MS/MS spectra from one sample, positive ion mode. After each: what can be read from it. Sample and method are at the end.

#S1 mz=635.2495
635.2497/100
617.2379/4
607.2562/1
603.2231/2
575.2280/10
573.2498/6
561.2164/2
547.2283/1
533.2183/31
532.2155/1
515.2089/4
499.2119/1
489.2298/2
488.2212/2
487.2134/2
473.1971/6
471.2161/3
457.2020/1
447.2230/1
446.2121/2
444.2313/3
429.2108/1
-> Precursor loses C6H10O5 to 473.1971. Tentative formulas, best first: C30H44NaO11S+, score 0.44. Retention time: 11.6 min.

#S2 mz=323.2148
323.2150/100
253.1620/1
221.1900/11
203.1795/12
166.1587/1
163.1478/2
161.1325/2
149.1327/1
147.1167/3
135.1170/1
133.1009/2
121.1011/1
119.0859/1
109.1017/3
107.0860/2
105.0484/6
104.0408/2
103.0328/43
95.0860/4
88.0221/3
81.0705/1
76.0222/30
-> Low-mass fragments fit 147.1167 C11H15+, 109.1017 C8H13+, 95.0860 C7H11+. Tentative formulas, best first: C18H31N2OS+, score 0.35. Retention time: 11.6 min.

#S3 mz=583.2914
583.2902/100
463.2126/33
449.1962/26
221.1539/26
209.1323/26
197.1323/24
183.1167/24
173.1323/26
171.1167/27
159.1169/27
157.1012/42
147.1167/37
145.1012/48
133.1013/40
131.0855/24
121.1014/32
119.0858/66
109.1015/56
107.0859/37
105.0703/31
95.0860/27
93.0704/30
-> Low-mass fragments fit 173.1323 C13H17+, 171.1167 C13H15+, 159.1169 C12H15+, 157.1012 C12H13+, 147.1167 C11H15+, 145.1012 C11H13+, 133.1013 C10H13+, 131.0855 C10H11+, 121.1014 C9H13+, 119.0858 C9H11+, 109.1015 C8H13+, 107.0859 C8H11+, 105.0703 C8H9+, 95.0860 C7H11+, 93.0704 C7H9+. Tentative formulas, best first: C33H43O9+, score 0.18. Retention time: 11.6 min.

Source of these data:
Source given for the study: environmental samples
Acquired on: Q Exactive
Preparation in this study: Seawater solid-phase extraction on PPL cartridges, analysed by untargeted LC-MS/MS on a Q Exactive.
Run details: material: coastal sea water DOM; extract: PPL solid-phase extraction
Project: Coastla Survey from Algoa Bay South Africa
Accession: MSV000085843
